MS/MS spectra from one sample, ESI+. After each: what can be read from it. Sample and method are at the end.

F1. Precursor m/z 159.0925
strong (>30%): 132.0805 [C9H10N+ loss of HCN] 159.0932 [C10H11N2+ precursor]
medium (5-30%): 115.0546 [C9H7+ loss of CH4N2] 117.0558 118.0652 [C8H8N+ loss of C2H3N] 130.0662 133.0850 142.0665 143.0680
weak (<5%): 131.0702
Which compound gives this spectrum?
C10H11N2+; most likely C10H10N2 as [M+H]+. No structure assigned. This scan alone may not settle the call. Estimated probability 0.76. Eluted at 7.2 min.
Possible structures for C10H10N2 [M+H]+ (probability): 1,2,3,4-tetrahydropyrrolo[2,3-b]indole, c1ccc2c3c([nH]c2c1)NCC3 (13%); none of these (87%)

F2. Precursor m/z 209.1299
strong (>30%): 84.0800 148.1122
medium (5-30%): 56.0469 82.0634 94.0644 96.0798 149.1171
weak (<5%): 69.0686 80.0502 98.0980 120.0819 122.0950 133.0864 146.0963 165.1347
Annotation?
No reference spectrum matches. Ranked ion formulas (unconfirmed): C11H17N2O2+ (45% of fragment height). Small ions: 148.1122 C10H14N+. Eluted at 6.8 min.

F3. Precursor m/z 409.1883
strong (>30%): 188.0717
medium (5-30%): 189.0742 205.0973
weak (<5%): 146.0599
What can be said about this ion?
The ion is C22H25N4O4+. Eluted at 7.2 min.

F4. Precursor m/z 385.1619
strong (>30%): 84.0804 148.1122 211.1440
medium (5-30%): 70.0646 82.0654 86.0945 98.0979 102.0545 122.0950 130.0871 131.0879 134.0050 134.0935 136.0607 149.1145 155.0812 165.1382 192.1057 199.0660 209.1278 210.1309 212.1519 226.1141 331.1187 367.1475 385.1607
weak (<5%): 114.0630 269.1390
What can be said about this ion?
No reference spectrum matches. No confident formula. Losses from the precursor: C6H8O6 to 209.1278. Small ions: 165.1382 C10H17N2+, 148.1122 C10H14N+, 102.0545 C4H8NO2+, 84.0804 C5H10N+, 82.0654 C5H8N+, 70.0646 C4H8N+. Eluted at 7.0 min.

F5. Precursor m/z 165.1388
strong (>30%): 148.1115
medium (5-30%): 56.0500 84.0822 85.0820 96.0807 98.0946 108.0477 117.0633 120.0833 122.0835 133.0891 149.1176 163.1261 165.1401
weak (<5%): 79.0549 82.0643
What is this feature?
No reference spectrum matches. Ranked ion formulas (unconfirmed): C10H17N2+ (46% of fragment height). If right, neutral C10H16N2, [M+H]+. Assuming C10H17N2+: fragments: 148.1115 C10H14N+, 96.0807 C6H10N+, 79.0549 C6H7+, 56.0500 C3H6N+. Losses from the precursor: NH3 to 148.1115. Eluted at 6.9 min.

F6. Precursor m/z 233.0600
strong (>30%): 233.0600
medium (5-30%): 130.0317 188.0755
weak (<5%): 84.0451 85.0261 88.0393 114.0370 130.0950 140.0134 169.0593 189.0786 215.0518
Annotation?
Best ion formula, uncertain: C8H13N2O4S+. This scan alone may not settle the call. Eluted at 7.0 min.

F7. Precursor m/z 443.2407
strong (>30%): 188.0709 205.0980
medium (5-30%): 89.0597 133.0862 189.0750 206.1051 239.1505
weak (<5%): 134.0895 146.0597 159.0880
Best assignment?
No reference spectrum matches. No confident formula. Small ions: 133.0862 C6H13O3+, 89.0597 C4H9O2+. Eluted at 7.2 min.

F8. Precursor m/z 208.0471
strong (>30%): 56.0494 [C3H6N+ loss of C4H8O2S2] 61.0104 [C2H5S+ loss of C5H9NO2S] 114.0366 [C5H8NS+ loss of C2H6O2S] 160.0425 [C6H10NO2S+ loss of CH4S]
medium (5-30%): 72.0453 [C3H6NO+ loss of C4H8OS2] 76.0196 80.0476 82.0654 [C5H8N+ loss of C2H6O2S2] 86.9902 [C3H3OS+ loss of C4H11NOS] 88.0184 95.0514 96.0809 [C6H10N+ loss of CH4O2S2] 104.9987 119.0598 162.0344 208.0473 [C7H14NO2S2+ precursor]
weak (<5%): 57.0540 59.9936 87.0280 122.0029 131.0109 133.0290
Identity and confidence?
Best ion formula, uncertain: C7H14NO2S2+. Estimated probability 0.69. Eluted at 7.0 min.
Possible structures (probability): CSCCC1NC(C(=O)O)CS1 as [M+H]+ (23%); CSCCC(O)NC(CS)C(=O)O as [M+H-H2O]+ (in silico) (5%); none of these (72%)

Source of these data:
Sample origin: Homo sapiens
Acquired on: 6545 Q-TOF LC/MS
Strain: A549
Material: lung cancer cell lysate
Dataset: Metabolomics Workbench ST001610 - GNPS Control (DMSO 0.1%; v/v) and 10 uM DRB18 treated A549 lung cancer cells in vitro for 48 hours
Accession: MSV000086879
